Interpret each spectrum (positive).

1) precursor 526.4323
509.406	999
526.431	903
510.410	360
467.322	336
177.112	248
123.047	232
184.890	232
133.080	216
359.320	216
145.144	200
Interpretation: Tentative composition C27H60NO8+. This scan alone may not settle the call. RT = 7.0 min

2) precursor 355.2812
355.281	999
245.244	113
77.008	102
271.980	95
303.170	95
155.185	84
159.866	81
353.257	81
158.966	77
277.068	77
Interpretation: Tentative composition C21H39O4+. This scan alone may not settle the call. RT = 7.0 min

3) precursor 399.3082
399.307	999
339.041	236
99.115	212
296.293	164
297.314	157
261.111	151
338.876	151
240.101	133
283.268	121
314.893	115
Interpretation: Tentative composition C21H44NaO5+. This ion alone may not settle the call. RT = 7.1 min

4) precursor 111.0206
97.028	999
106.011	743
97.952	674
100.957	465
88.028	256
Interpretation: Tentative composition C2H8O3P+. Much of the strong signal is not assigned to this ion. RT = 7.1 min

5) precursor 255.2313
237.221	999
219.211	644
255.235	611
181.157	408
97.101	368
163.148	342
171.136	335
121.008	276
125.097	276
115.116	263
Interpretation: Ion formula C16H31O2+; adduct and structure open. RT = 7.2 min

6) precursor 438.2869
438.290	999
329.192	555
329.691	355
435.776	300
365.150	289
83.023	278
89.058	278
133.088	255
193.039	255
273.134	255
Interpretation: Small ions: 89.058 C4H9O2+, 83.023 C3H3N2O+. Often a marker: 89.058 (polyethylene glycol unit); isomers are possible. RT = 7.2 min

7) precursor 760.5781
760.579	999	precursor
743.555	361	C38H79O13+ loss of NH3
177.113	311	C8H17O4+
89.059	178	C4H9O2+
423.479	166
509.250	166
117.088	161
330.302	161	C19H40NO3+
569.250	161
133.085	150	C6H13O3+
Interpretation: Tentative composition C38H82NO13+. RT = 7.2 min

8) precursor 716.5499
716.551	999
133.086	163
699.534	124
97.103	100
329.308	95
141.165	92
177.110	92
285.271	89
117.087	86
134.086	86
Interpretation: Tentative composition C36H78NO12+. This scan alone may not settle the call. RT = 7.2 min

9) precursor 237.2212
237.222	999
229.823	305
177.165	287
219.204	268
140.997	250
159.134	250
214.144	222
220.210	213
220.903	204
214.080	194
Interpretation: Ion formula C16H29O+; adduct and structure open. This scan alone may not settle the call. Much of the strong signal is not assigned to this ion. RT = 7.2 min

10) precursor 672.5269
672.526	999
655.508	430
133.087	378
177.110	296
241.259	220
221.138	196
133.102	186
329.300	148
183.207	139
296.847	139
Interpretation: Tentative composition C34H74NO11+. This scan alone may not settle the call. RT = 7.3 min

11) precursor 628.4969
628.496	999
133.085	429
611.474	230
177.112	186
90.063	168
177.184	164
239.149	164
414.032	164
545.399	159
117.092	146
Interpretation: Tentative composition C32H70NO10+. RT = 7.3 min

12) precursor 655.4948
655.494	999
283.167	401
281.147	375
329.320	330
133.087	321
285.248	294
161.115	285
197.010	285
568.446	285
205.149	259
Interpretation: Ion formula C34H71O11+; adduct and structure open. This scan alone may not settle the call. Much of the strong signal is not assigned to this ion. RT = 7.3 min

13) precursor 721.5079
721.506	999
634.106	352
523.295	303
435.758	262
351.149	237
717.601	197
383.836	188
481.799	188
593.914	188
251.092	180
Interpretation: Tentative composition C36H74NaO12+. This ion alone may not settle the call. Much of the strong signal is not assigned to this ion. RT = 7.3 min

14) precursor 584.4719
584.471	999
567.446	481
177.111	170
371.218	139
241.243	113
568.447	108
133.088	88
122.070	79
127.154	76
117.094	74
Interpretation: Likely CCCCCCCCCCCCCCOCCOCCOCCOCCOCCOCCOCCOCCO or a close isomer (C30H62O9, [M+NH4]+). RT = 7.3 min

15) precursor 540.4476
540.448	999	precursor
523.420	790	C28H59O8+ loss of NH3
524.421	422	C27H58NO8+ loss of CH4
177.114	309
133.084	229
221.144	216
523.355	148
285.278	135	C18H37O2+
327.201	132	C14H31O8+
178.091	119
Interpretation: Tentative composition C28H62NO8+. This scan alone may not settle the call. RT = 7.3 min

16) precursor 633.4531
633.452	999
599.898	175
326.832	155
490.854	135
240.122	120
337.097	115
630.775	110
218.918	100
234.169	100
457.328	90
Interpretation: Tentative composition C32H66NaO10+. This ion alone may not settle the call. RT = 7.3 min

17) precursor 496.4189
479.395	999	C26H55O7+ loss of NH3
496.418	796	precursor
480.403	653
283.173	406	C12H27O7+
133.087	340
481.398	280
177.112	225
284.175	181
330.314	170
479.480	170
Interpretation: Tentative composition C26H58NO7+. RT = 7.3 min.
Possible structures for C26H54O7 [M+NH4]+ (probability): 3,6,9,12,15,18-Hexaoxadotriacontan-1-ol, CCCCCCCCCCCCCCOCCOCCOCCOCCOCCOCCO, p=0.38 | not listed, p=0.62

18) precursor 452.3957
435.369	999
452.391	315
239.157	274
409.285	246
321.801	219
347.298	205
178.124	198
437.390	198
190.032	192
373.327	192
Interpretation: Ion formula C24H54NO6+; adduct and structure open. This scan alone may not settle the call. RT = 7.4 min

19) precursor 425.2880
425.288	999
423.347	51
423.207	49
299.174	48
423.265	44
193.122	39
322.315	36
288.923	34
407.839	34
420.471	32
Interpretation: Ion formula C22H42NaO6+; adduct and structure open. This ion alone may not settle the call. RT = 7.4 min

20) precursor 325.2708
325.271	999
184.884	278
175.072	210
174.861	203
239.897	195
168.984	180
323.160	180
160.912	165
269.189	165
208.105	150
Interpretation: Ion formula C18H38NaO3+; adduct and structure open. This ion alone may not settle the call. Much of the strong signal is not assigned to this ion. RT = 7.4 min

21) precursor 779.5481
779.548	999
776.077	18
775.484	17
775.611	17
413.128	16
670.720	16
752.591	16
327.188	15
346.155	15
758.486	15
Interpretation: Tentative composition C39H80NaO13+. This ion alone may not settle the call. RT = 7.5 min

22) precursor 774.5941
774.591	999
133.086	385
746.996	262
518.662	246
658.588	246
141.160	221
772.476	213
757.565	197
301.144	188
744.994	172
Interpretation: Tentative composition C39H84NO13+. This scan alone may not settle the call. RT = 7.5 min

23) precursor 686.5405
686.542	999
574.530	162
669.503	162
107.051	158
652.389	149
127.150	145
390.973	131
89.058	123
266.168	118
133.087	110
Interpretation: Tentative composition C35H76NO11+. This scan alone may not settle the call. RT = 7.6 min

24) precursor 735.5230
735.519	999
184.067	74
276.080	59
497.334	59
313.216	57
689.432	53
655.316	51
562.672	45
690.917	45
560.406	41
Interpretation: Tentative composition C37H76NaO12+. This ion alone may not settle the call. RT = 7.6 min

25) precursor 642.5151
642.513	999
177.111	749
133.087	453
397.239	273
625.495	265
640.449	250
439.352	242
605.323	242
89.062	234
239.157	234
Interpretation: Tentative composition C33H72NO10+. RT = 7.6 min

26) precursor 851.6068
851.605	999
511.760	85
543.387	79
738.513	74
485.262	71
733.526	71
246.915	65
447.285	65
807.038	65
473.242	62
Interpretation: Tentative composition C43H88NaO14+. This ion alone may not settle the call. RT = 7.6 min

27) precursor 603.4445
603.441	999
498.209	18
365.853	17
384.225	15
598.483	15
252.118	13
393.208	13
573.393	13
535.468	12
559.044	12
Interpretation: Tentative composition C31H64NaO9+. This ion alone may not settle the call. RT = 7.6 min

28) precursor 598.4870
598.487	999	precursor
133.086	916
581.459	616	C31H65O9+ loss of NH3
582.463	358	C30H64NO9+ loss of CH4
343.329	308
371.221	300
463.120	283
177.112	258
89.058	250
175.138	250
Interpretation: Tentative composition C31H68NO9+. This scan alone may not settle the call. RT = 7.6 min

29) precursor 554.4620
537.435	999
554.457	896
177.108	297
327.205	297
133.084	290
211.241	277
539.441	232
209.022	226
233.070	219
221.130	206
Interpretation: Ion formula C29H64NO8+; adduct and structure open. This scan alone may not settle the call. RT = 7.7 min

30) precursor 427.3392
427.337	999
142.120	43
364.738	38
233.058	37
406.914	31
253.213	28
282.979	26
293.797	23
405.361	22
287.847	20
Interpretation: Tentative composition C23H48NaO5+. This ion alone may not settle the call. RT = 7.7 min

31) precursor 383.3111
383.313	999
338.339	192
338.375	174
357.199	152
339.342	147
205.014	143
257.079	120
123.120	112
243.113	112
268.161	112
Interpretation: Ion formula C21H44NaO4+; adduct and structure open. This ion alone may not settle the call. Much of the strong signal is not assigned to this ion. RT = 7.7 min

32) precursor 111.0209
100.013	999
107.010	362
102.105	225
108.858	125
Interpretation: Tentative composition C2H8O3P+. This scan alone may not settle the call. Much of the strong signal is not assigned to this ion. RT = 8.1 min

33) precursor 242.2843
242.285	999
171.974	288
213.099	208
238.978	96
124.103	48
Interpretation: Tentative composition C16H36N+. RT = 8.3 min

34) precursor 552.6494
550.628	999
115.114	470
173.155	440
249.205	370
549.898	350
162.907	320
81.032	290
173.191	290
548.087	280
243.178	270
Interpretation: Small ions: 173.191 C11H25O+, 115.114 C7H15O+. RT = 8.4 min

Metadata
Species: Homo sapiens
Acquired on: maXis
This injection: clinical group: healthy; time: Week 6; method: reverse phase C18, positive ESI, Maxis Impact II; material: skin swab, upper back
Title: Lululemon clothes study
Accession: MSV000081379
